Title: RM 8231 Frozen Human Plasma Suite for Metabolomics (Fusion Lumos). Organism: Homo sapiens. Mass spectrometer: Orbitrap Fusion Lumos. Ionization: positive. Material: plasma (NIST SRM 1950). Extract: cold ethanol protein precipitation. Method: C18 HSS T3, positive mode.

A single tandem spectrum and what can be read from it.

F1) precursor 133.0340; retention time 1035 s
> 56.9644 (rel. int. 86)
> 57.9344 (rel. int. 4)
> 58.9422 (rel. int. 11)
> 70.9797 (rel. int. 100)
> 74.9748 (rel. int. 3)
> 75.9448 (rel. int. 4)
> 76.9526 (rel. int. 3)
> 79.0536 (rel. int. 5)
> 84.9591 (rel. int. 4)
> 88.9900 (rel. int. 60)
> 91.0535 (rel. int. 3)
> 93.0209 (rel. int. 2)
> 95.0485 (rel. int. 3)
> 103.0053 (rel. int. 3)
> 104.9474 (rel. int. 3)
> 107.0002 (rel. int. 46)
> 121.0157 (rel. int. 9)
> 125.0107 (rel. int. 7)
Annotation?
Reads as magnesium adduct ion (MgC3H9O4+). A better scan would help confirm this. Estimated probability 0.95.
